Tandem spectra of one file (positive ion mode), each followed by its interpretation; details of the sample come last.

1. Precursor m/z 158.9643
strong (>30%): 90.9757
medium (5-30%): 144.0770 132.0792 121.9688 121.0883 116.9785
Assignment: Likely salt cluster ion: C2H2O4Na3+. A better scan would help confirm this. (p = 0.93). Observed at 9.9 min.

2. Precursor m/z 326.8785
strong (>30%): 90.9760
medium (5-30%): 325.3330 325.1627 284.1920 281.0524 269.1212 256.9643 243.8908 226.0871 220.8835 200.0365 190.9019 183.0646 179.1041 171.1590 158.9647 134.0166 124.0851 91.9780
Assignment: Likely salt cluster ion: C2H4O4Cl2F3Na3K+. A better scan would help confirm this. (p = 0.94). Observed at 9.9 min.

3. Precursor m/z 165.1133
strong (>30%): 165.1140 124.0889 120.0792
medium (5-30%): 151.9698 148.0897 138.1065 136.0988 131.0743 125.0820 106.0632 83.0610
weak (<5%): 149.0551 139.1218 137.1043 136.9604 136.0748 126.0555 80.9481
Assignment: Ion formula probably C8H13N4+. Observed at 9.9 min.

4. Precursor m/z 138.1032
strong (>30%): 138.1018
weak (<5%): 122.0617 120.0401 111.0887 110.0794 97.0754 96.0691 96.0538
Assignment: Composition C7H12N3+; not identified further. Observed at 9.9 min.

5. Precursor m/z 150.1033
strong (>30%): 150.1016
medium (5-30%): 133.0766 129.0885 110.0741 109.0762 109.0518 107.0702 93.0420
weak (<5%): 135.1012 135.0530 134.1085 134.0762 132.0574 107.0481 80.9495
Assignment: Composition C8H12N3+; not identified further. A better scan would help confirm this. Observed at 10.0 min.

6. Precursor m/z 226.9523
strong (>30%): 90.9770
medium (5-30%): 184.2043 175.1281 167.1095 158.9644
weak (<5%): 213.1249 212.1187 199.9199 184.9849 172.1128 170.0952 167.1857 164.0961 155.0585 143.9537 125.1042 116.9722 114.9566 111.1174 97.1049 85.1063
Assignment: Likely salt cluster ion: C3H3O6Na4+. (p = 0.97). Observed at 10.0 min.

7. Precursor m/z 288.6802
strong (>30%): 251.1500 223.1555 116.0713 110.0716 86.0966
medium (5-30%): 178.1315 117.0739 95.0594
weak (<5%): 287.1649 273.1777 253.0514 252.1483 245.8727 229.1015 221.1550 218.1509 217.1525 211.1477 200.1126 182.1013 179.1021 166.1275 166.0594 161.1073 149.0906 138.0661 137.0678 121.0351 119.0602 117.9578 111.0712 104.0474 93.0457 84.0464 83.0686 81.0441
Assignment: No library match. No confident formula. By mass alone: 86.0966 C5H12N+. Possible markers: 86.0966 (leucine or isoleucine immonium). Observed at 10.0 min.

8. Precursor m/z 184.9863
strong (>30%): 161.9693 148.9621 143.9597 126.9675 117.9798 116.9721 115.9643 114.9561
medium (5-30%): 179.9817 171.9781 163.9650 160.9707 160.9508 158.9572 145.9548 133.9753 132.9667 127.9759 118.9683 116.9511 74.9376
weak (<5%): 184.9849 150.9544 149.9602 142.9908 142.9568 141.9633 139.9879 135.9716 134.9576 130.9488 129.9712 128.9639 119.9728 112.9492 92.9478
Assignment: Reads as inorganic or metal-containing ion. (p = 0.80). Observed at 10.0 min.

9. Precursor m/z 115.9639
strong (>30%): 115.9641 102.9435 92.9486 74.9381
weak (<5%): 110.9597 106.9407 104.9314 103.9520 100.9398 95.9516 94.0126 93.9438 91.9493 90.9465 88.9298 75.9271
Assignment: Reads as inorganic or metal-containing ion. (p = 0.80). Observed at 10.0 min.

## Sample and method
Species named by the depositors: Homo sapiens
Mass spectrometer: maXis
Preparation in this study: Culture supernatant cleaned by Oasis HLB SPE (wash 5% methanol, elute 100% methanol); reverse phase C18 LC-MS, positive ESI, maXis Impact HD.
Material: culture supernatant
Extract: SPE, 100% methanol elution
Method: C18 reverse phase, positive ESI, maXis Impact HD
Setting: anaerobic
Medium: tryptic soy broth
Strain: Bacteroides ovatus 3 8 47FAA
Project: HMP cultures full set
MassIVE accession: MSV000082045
